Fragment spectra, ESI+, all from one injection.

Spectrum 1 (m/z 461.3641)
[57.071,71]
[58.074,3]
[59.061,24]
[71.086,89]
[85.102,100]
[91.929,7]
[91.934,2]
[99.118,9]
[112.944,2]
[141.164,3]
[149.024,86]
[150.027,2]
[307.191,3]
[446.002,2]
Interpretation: [M+H]+ of C29H48O4; a weak lead is CC(C)CCCCCCCCOC(=O)c1ccccc1C(=O)OCCCCCCCC(C)C or something close to it. Class: Benzene and substituted derivatives. It comes off at 17.0 min.
Structure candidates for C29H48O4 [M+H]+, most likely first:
- CC(C)CCCCCCCCOC(=O)c1ccccc1C(=O)OCCCCCCCC(C)C, p=0.08
- 1-O-decyl 2-O-undecyl benzene-1,2-dicarboxylate, CCCCCCCCCCCOC(=O)c1ccccc1C(=O)OCCCCCCCCCC, p=0.08
- CC(C)CCCCCCCCCCOC(=O)c1ccccc1C(=O)OCCCCCC(C)C, p=0.05
- 1-O-decyl 2-O-(9-methyldecyl) benzene-1,2-dicarboxylate, CCCCCCCCCCOC(=O)c1ccccc1C(=O)OCCCCCCCCC(C)C, p=0.04
- 2-O-(8-methylnonyl) 1-O-undecyl benzene-1,2-dicarboxylate, CCCCCCCCCCCOC(=O)c1ccccc1C(=O)OCCCCCCCC(C)C, p=0.03
- other, p=0.72
Assigned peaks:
- 149.024 C8H5O3+
- 99.118 C7H15+
- 85.102 C6H13+
- 71.086 C5H11+
- 57.071 C4H9+

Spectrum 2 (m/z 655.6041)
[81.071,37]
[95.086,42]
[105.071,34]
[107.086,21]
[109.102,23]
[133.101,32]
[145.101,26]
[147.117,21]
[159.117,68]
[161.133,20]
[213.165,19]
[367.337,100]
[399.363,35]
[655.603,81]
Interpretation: C44H79O3+; most likely C44H78O3 as [M+H]+. No structure assigned. Class: Steroids and steroid derivatives. It comes off at 17.1 min.
Assigned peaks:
- 655.603 C44H79O3+ precursor
- 399.363 C28H47O+
- 367.337 C27H43+
- 213.165 C16H21+
- 161.133 C12H17+
- 159.117 C12H15+
- 147.117 C11H15+
- 145.101 C11H13+
- 133.101 C10H13+
- 109.102 C8H13+
- 107.086 C8H11+
- 105.071 C8H9+
- 95.086 C7H11+
- 81.071 C6H9+

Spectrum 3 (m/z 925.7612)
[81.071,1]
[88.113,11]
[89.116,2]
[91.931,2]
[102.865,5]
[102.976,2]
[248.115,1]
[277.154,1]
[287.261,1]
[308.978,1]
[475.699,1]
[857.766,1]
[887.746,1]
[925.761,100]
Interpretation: Best ion formula, uncertain: C57H106KO6+. This ion alone may not settle the call. It comes off at 17.1 min.

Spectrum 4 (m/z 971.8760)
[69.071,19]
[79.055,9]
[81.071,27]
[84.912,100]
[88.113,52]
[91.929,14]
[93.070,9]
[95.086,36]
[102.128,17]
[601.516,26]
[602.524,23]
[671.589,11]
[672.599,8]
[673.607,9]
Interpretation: Best ion formula, uncertain: C62H116NO6+. What was isolated is the M+1 isotope of that ion. It comes off at 17.1 min.

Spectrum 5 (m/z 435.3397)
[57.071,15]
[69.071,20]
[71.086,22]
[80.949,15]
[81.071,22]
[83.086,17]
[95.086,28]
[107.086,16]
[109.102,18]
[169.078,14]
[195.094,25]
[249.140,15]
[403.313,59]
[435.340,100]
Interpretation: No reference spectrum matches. No confident formula. Losses from the precursor: CH4O to 403.313. Small ions: 109.102 C8H13+, 107.086 C8H11+, 95.086 C7H11+, 83.086 C6H11+, 81.071 C6H9+, 71.086 C5H11+, 69.071 C5H9+, 57.071 C4H9+. It comes off at 17.1 min.

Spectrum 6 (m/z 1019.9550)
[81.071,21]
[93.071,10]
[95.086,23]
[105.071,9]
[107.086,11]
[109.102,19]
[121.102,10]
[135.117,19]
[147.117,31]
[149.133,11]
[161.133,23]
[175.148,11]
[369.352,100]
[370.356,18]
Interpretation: [M+H]+ of C72H122O2; a weak lead is CC(C)CCCC(C)C1CCC2C3CC=C4CC(CCCCCCCCC=CCCCCCCCC(=O)OC5CCC6(C)C(=CCC7C6CCC6(C)C(C(C)CCCC(C)C)CCC76)C5)CCC4(C)C3CCC12C or something close to it. A better scan would help confirm this. It comes off at 17.3 min.
Structure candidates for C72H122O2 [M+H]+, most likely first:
- CC(C)CCCC(C)C1CCC2C3CC=C4CC(CCCCCCCCC=CCCCCCCCC(=O)OC5CCC6(C)C(=CCC7C6CCC6(C)C(C(C)CCCC(C)C)CCC76)C5)CCC4(C)C3CCC12C, p=0.58
- other, p=0.42
Assigned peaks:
- 369.352 C27H45+
- 175.148 C13H19+
- 161.133 C12H17+
- 149.133 C11H17+
- 147.117 C11H15+
- 135.117 C10H15+
- 121.102 C9H13+
- 109.102 C8H13+
- 107.086 C8H11+
- 105.071 C8H9+
- 95.086 C7H11+
- 93.071 C7H9+
- 81.071 C6H9+

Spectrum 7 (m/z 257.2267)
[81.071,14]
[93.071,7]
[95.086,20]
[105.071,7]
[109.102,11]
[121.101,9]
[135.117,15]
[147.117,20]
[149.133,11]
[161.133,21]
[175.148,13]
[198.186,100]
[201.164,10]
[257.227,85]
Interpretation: Ion formula C19H29+; adduct and structure open. It comes off at 17.4 min.
Structure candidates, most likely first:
- CC12C=CCC1C1CC=C3CCCCC3(C)C1CC2 as [M+H]+, p=0.21
- Androstenol, CC12C=CCC1C1CCC3CC(O)CCC3(C)C1CC2 as [M+H-H2O]+, p=0.07
- Androstane-3,17-diol, CC12CCC3C(CCC4CC(O)CCC43C)C1CCC2O as [M+H-2H2O]+, p=0.06
- CC12CCCC=C1CCC1C2CCC2(C)C(O)CCC12 as [M+H-H2O]+, p=0.04
- other, p=0.62
Assigned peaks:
- 257.227 C19H29+ precursor
- 201.164 C15H21+ (C4H8 lost)
- 175.148 C13H19+ (C6H10 lost)
- 161.133 C12H17+ (C7H12 lost)
- 149.133 C11H17+ (C8H12 lost)
- 147.117 C11H15+ (C8H14 lost)
- 135.117 C10H15+ (C9H14 lost)
- 121.101 C9H13+ (C10H16 lost)
- 109.102 C8H13+ (C11H16 lost)
- 105.071 C8H9+ (C11H20 lost)
- 95.086 C7H11+ (C12H18 lost)
- 93.071 C7H9+ (C12H20 lost)
- 81.071 C6H9+ (C13H20 lost)

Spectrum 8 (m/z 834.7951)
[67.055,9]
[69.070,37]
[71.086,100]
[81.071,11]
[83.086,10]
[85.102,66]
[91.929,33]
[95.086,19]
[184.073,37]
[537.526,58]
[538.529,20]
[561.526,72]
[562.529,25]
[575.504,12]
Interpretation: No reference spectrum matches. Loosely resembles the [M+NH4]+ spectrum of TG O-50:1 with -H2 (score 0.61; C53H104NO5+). No confident formula. Small ions: 95.086 C7H11+, 85.102 C6H13+, 83.086 C6H11+, 81.071 C6H9+, 71.086 C5H11+, 69.070 C5H9+, 67.055 C5H7+. It comes off at 17.1 min.

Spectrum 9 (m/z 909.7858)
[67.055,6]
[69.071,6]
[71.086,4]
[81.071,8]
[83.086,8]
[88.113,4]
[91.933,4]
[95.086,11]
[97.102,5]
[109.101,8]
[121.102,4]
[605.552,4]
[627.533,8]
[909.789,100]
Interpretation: C57H106NaO6+; most likely C57H106O6 as [M+Na]+. No structure assigned. Class: Glycerolipids. A better scan would help confirm this. It comes off at 17.1 min.
Assigned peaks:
- 909.789 C57H106NaO6+ precursor
- 121.102 C9H13+
- 109.101 C8H13+
- 97.102 C7H13+
- 95.086 C7H11+
- 83.086 C6H11+
- 81.071 C6H9+
- 71.086 C5H11+
- 69.071 C5H9+
- 67.055 C5H7+

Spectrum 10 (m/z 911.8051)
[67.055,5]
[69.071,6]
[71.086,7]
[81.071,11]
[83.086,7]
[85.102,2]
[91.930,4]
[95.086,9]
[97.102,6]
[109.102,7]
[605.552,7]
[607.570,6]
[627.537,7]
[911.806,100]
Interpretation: C57H108NaO6+; most likely C57H108O6 as [M+Na]+. No structure assigned. Class: Glycerolipids. It comes off at 17.4 min.
Assigned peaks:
- 911.806 C57H108NaO6+ precursor
- 627.537 C39H72NaO4+
- 109.102 C8H13+
- 97.102 C7H13+
- 95.086 C7H11+
- 85.102 C6H13+
- 83.086 C6H11+
- 81.071 C6H9+
- 71.086 C5H11+
- 69.071 C5H9+
- 67.055 C5H7+

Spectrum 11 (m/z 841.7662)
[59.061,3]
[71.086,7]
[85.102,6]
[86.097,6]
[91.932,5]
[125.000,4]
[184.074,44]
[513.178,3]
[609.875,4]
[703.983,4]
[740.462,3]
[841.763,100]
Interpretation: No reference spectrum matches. No confident formula. Small ions: 86.097 C5H12N+, 85.102 C6H13+, 71.086 C5H11+, 59.061 C2H7N2+. It comes off at 17.3 min.

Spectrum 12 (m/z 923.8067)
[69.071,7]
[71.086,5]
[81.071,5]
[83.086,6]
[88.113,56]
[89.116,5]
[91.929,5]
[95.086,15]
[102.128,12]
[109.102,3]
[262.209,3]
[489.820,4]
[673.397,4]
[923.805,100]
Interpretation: Best ion formula, uncertain: C58H108NaO6+. A better scan would help confirm this. It comes off at 17.3 min.

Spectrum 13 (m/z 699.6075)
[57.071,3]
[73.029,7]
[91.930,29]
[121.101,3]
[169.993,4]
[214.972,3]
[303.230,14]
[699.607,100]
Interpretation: Best ion formula, uncertain: C47H80NaO2+. A better scan would help confirm this. It comes off at 17.3 min.

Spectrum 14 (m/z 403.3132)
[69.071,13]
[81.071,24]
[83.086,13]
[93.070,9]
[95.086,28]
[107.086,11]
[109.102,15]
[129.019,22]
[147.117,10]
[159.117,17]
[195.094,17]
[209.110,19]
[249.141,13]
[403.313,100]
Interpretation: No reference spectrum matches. No confident formula. Small ions: 159.117 C12H15+, 147.117 C11H15+, 109.102 C8H13+, 107.086 C8H11+, 95.086 C7H11+, 93.070 C7H9+, 83.086 C6H11+, 81.071 C6H9+, 69.071 C5H9+. It comes off at 17.1 min.

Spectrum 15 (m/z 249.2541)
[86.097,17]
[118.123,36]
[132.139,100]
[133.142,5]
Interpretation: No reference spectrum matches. No confident formula. Small ions: 132.139 C7H18NO+, 118.123 C6H16NO+. It comes off at 17.3 min.

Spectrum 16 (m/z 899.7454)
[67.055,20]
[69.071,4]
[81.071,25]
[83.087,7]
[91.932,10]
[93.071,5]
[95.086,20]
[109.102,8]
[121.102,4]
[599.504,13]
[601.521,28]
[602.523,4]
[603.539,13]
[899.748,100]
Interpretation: Best ion formula, uncertain: C55H104KO6+. It comes off at 17.1 min.
Assigned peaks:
- 899.748 C55H104KO6+ precursor
- 603.539 C39H71O4+
- 601.521 C39H69O4+
- 121.102 C9H13+
- 109.102 C8H13+
- 95.086 C7H11+
- 93.071 C7H9+
- 83.087 C6H11+
- 81.071 C6H9+
- 69.071 C5H9+
- 67.055 C5H7+

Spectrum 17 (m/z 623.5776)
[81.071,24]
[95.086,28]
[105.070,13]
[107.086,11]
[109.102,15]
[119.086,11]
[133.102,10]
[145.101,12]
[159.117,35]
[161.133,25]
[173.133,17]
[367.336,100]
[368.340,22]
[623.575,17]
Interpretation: Best ion formula, uncertain: C43H75O2+. It comes off at 17.1 min.
Structure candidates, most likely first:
- CCCCCCCCCCCCCCCC(=O)OC1CCC2(C)C(=CC=C3C2CCC2(C)C3CCC2C(C)CCCC(C)C)C1 as [M+H]+, p=0.17
- CCCCCCCCCCCCCCCC(=O)OC1CCC2(C)C3CCC4(C)C(C(C)CCCC(C)C)CCC4C3CC3OC32C1 as [M+H-H2O]+, p=0.04
- other, p=0.79
Assigned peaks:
- 623.575 C43H75O2+ precursor
- 367.336 C27H43+
- 173.133 C13H17+
- 161.133 C12H17+
- 159.117 C12H15+
- 145.101 C11H13+
- 133.102 C10H13+
- 119.086 C9H11+
- 109.102 C8H13+
- 107.086 C8H11+
- 105.070 C8H9+
- 95.086 C7H11+
- 81.071 C6H9+

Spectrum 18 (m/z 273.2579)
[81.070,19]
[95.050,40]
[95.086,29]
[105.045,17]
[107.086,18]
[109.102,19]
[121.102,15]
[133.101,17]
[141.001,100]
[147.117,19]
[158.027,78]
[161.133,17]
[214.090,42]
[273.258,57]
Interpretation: Best ion formula, uncertain: C20H33+. Some main peaks are unassigned, so the spectrum may be mixed. It comes off at 17.4 min.

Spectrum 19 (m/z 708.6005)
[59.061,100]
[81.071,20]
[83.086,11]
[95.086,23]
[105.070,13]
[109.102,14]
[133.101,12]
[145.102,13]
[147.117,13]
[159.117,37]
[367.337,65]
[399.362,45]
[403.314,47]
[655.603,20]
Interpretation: Best ion formula, uncertain: C44H83ClNO3+. It comes off at 17.1 min.
Assigned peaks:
- 367.337 C27H43+
- 159.117 C12H15+
- 147.117 C11H15+
- 145.102 C11H13+
- 133.101 C10H13+
- 109.102 C8H13+
- 105.070 C8H9+
- 95.086 C7H11+
- 83.086 C6H11+
- 81.071 C6H9+

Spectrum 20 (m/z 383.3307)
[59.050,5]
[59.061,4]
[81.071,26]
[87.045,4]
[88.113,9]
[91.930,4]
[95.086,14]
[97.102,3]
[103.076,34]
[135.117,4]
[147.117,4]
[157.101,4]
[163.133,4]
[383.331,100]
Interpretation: Best ion formula, uncertain: C27H43O+. A better scan would help confirm this. It comes off at 17.3 min.

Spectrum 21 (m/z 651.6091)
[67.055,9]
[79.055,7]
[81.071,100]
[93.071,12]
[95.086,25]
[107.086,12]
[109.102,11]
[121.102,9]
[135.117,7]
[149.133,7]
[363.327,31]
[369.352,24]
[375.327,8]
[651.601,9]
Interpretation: A weak lead: CE 18:1, C45H78O2, [M+H]+. It comes off at 17.4 min.
Assigned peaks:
- 375.327 C25H43O2+
- 369.352 C27H45+
- 363.327 C24H43O2+
- 149.133 C11H17+
- 135.117 C10H15+
- 121.102 C9H13+
- 109.102 C8H13+
- 107.086 C8H11+
- 95.086 C7H11+
- 93.071 C7H9+
- 81.071 C6H9+
- 79.055 C6H7+
- 67.055 C5H7+

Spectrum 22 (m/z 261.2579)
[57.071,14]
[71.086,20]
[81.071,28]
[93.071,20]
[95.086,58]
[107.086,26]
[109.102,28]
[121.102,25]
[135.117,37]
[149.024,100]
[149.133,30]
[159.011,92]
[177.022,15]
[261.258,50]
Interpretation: Best ion formula, uncertain: C19H33+. It comes off at 17.0 min.
Assigned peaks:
- 261.258 C19H33+ precursor
- 149.133 C11H17+ (C8H16 lost)
- 135.117 C10H15+ (C9H18 lost)
- 121.102 C9H13+ (C10H20 lost)
- 109.102 C8H13+ (C11H20 lost)
- 107.086 C8H11+ (C11H22 lost)
- 95.086 C7H11+ (C12H22 lost)
- 93.071 C7H9+ (C12H24 lost)
- 81.071 C6H9+ (C13H24 lost)
- 71.086 C5H11+ (C14H22 lost)
- 57.071 C4H9+

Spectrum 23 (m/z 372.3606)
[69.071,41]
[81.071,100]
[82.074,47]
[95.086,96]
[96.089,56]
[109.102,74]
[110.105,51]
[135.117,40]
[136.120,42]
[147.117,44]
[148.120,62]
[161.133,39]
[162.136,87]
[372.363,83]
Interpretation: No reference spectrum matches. No confident formula. Small ions: 161.133 C12H17+, 147.117 C11H15+, 135.117 C10H15+, 109.102 C8H13+, 95.086 C7H11+, 81.071 C6H9+, 69.071 C5H9+. It comes off at 17.4 min.

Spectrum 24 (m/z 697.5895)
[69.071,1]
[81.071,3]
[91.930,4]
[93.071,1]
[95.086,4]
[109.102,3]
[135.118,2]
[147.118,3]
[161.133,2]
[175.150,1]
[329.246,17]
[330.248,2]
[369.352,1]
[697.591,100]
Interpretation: A weak lead: CE 20:3, C47H78O2, [M+Na]+. It comes off at 17.1 min.
Assigned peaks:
- 697.591 C47H78NaO2+ precursor
- 329.246 C20H34NaO2+
- 175.150 C13H19+
- 161.133 C12H17+
- 147.118 C11H15+
- 135.118 C10H15+
- 109.102 C8H13+
- 95.086 C7H11+
- 93.071 C7H9+
- 81.071 C6H9+
- 69.071 C5H9+

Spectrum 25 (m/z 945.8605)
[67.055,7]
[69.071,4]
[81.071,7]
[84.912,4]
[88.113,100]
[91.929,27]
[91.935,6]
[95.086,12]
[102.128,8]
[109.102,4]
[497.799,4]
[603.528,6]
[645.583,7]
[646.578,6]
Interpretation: Best ion formula, uncertain: C60H114NO6+. Class: Glycerolipids. What was isolated is the M+1 isotope of that ion. It comes off at 17.2 min.

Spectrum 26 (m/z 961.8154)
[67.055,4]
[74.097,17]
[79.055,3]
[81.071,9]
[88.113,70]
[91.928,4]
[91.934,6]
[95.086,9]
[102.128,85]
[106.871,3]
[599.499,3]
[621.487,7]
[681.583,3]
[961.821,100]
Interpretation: Ion formula C61H110NaO6+; adduct and structure open. A better scan would help confirm this. Some main peaks are unassigned, so the spectrum may be mixed. It comes off at 17.2 min.

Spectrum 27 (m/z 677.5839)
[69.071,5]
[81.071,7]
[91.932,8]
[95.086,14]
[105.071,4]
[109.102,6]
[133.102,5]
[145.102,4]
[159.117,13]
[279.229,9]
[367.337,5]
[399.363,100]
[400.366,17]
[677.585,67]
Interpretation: Best ion formula, uncertain: C44H78NaO3+. It comes off at 17.1 min.
Assigned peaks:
- 677.585 C44H78NaO3+ precursor
- 159.117 C12H15+
- 145.102 C11H13+
- 133.102 C10H13+
- 109.102 C8H13+
- 105.071 C8H9+
- 95.086 C7H11+
- 81.071 C6H9+
- 69.071 C5H9+

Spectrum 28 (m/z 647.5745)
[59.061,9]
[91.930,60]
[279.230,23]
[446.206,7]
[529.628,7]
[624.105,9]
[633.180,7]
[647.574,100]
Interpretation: Ion formula C43H76NaO2+; adduct and structure open. A better scan would help confirm this. It comes off at 17.4 min.

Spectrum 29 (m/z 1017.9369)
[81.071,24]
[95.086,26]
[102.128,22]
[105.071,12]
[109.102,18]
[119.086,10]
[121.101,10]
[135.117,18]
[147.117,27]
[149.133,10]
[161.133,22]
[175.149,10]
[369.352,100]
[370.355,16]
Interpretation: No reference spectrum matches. No confident formula. Small ions: 161.133 C12H17+, 149.133 C11H17+, 147.117 C11H15+, 135.117 C10H15+, 121.101 C9H13+, 119.086 C9H11+, 109.102 C8H13+, 105.071 C8H9+, 102.128 C6H16N+, 95.086 C7H11+, 81.071 C6H9+. It comes off at 17.1 min.

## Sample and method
Organism or sample type: Homo sapiens
Instrument: Q-Exactive
Preparation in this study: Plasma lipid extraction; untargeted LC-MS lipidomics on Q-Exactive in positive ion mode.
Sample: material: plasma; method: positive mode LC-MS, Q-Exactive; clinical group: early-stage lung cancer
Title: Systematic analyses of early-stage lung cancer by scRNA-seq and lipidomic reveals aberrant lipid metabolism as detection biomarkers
